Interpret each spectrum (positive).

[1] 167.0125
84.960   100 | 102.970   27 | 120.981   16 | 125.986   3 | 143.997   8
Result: Likely inorganic or metal-containing ion. Eluted at 163 s.

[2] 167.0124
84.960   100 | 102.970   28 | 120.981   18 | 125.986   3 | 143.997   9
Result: Likely inorganic or metal-containing ion. Eluted at 169 s.

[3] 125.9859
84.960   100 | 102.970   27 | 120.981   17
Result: Probably not a sample metabolite as such: calcium adduct ion, CaC3H4NO2+. Eluted at 171 s.

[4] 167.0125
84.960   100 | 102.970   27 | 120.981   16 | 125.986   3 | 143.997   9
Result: Likely inorganic or metal-containing ion. Eluted at 175 s.

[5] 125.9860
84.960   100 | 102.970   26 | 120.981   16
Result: Probably not a sample metabolite as such: calcium adduct ion, CaC3H4NO2+. Eluted at 177 s.

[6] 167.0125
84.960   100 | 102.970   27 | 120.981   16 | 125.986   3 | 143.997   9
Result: Likely inorganic or metal-containing ion. Eluted at 181 s.

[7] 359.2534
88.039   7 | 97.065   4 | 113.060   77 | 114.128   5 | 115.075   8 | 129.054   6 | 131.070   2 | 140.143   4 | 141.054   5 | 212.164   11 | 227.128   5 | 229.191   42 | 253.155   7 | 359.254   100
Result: Best ion formula, uncertain: C18H35N2O5+. Eluted at 181 s.
Assigned peaks: 88.039 C3H6NO2+ | 97.065 C6H9O+ | 113.060 C6H9O2+ | 114.128 C7H16N+ | 115.075 C6H11O2+ | 129.054 C6H9O3+ | 140.143 C9H18N+ | 141.054 C7H9O3+ | 212.164 C12H22NO2+ | 227.128 C12H19O4+ | 229.191 C12H25N2O2+ | 359.254 C18H35N2O5+ precursor

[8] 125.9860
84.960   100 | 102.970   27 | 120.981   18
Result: Probably not a sample metabolite as such: calcium adduct ion, CaC3H4NO2+. Eluted at 183 s.

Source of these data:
Organism or sample type: Homo sapiens
Instrument: Q Exactive
Sample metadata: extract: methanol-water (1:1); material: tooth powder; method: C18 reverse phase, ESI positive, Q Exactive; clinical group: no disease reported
Study: phase2 1000 teeth
